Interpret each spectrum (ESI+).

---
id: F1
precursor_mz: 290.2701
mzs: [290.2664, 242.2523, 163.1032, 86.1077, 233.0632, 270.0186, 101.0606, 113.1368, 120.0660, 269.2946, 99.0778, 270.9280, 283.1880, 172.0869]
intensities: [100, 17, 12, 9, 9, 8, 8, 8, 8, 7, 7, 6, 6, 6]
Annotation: Tentative composition C16H36NO3+. A better scan would help confirm this. Eluted at 4.7 min.

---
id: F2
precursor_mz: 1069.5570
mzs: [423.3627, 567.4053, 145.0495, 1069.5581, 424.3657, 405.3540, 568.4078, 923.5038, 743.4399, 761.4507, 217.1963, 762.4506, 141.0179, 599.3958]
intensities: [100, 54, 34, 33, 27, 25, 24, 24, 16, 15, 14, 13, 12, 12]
label: ["C30H47O+", null, "C6H9O4+", "precursor", null, null, null, "C48H75O17+ (loss of C6H10O4)", null, null, "C16H25+", null, "C6H5O4+", null]
Annotation: Tentatively Soyasaponin bg, CC1=C(O)C(=O)CC(OC2CC(C)(C)CC3C4=CCC5C6(C)CCC(OC7OC(C(=O)O)C(O)C(O)C7OC7OC(CO)C(O)C(O)C7OC7OC(C)C(O)C(O)C7O)C(C)(CO)C6CCC5(C)C4(C)CCC23C)O1 or a related isomer (C54H84O21, [M+H]+). (p = 0.69). Eluted at 4.9 min.
Candidates for C54H84O21 [M+H]+, with the chance of each: Soyasaponin bg, CC1=C(O)C(=O)CC(OC2CC(C)(C)CC3C4=CCC5C6(C)CCC(OC7OC(C(=O)O)C(O)C(O)C7OC7OC(CO)C(O)C(O)C7OC7OC(C)C(O)C(O)C7O)C(C)(CO)C6CCC5(C)C4(C)CCC23C)O1, p=0.69 | something else, p=0.31

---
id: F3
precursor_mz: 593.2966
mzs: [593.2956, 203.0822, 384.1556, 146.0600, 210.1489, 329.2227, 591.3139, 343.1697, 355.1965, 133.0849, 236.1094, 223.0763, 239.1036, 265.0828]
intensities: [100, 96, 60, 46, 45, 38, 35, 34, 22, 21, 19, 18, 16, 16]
label: ["precursor", "C11H11N2O2+", "C20H22N3O5+", "C9H8NO+", "C12H20NO2+", "C20H29N2O2+", null, "C24H23O2+", "C16H27N4O5+", null, null, "C15H11O2+", "C11H15N2O4+", "C12H13N2O5+"]
Annotation: Tentative composition C32H41N4O7+. A better scan would help confirm this. (p = 0.85). Eluted at 4.9 min.

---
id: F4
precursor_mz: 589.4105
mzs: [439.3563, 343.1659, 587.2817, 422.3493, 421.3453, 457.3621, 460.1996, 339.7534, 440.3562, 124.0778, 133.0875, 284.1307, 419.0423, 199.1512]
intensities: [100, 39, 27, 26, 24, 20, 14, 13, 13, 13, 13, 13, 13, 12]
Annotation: Composition C35H57O7+; not identified further. Some main peaks are unassigned, so the spectrum may be mixed. Eluted at 4.8 min.

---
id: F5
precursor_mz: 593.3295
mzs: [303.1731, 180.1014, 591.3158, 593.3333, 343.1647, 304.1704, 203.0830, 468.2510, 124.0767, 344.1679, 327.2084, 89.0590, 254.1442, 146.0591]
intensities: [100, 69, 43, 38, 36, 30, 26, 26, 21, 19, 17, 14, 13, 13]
label: ["C22H23O+", "C10H14NO2+", null, "precursor", "C19H23N2O4+", "C21H22NO+", "C11H11N2O2+", null, "C7H10NO+", null, null, null, null, "C9H8NO+"]
Annotation: Ion C33H45N4O6+, likely [M+H]+ of C33H44N4O6; structure open. Class: Tetrapyrroles and derivatives. A better scan would help confirm this. (p = 0.90). Eluted at 4.7 min.
Candidates for C33H44N4O6 [M+H]+, with the chance of each: Urobilinogen, CCC1=C(C)C(Cc2[nH]c(Cc3[nH]c(CC4NC(=O)C(C)=C4CC)c(C)c3CCC(=O)O)c(CCC(=O)O)c2C)NC1=O, p=0.46 | CCC1=C(C)C(Cc2[nH]c(Cc3[nH]c(CC4NC(=O)C(CC)=C4C)c(C)c3CCC(=O)O)c(CCC(=O)O)c2C)NC1=O, p=0.05 | something else, p=0.49

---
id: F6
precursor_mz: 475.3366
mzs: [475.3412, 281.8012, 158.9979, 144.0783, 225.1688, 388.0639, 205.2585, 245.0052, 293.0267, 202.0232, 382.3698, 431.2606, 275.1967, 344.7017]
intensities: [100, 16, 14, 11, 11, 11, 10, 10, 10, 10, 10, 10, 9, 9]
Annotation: Tentative composition C27H48NaO5+. This ion alone may not settle the call. Eluted at 4.6 min.

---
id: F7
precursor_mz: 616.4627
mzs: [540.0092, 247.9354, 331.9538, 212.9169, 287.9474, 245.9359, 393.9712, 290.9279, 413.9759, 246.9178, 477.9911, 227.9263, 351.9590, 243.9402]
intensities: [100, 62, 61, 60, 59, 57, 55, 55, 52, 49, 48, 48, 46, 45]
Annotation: Composition C30H66NO11+; not identified further. A better scan would help confirm this. Some main peaks are unassigned, so the spectrum may be mixed. Eluted at 4.9 min.

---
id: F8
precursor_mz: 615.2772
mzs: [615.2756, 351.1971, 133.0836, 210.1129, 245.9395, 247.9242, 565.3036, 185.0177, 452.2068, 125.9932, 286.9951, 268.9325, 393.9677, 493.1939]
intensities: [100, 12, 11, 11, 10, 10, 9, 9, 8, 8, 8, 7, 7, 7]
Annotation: Tentative composition C32H40N4NaO7+. This ion alone may not settle the call. Eluted at 4.9 min.

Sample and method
Source: Homo sapiens
Acquired on: impact
Preparation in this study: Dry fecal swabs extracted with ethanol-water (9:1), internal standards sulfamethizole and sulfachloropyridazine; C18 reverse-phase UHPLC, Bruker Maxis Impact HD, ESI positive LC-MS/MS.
Run details: time: day 24; method: C18 reverse phase, ESI positive, Maxis Impact HD; clinical group: healthy; extract: ethanol-water (9:1); material: feces
Dataset: Malawi Legume Study
Keywords: Stool, metabolomics
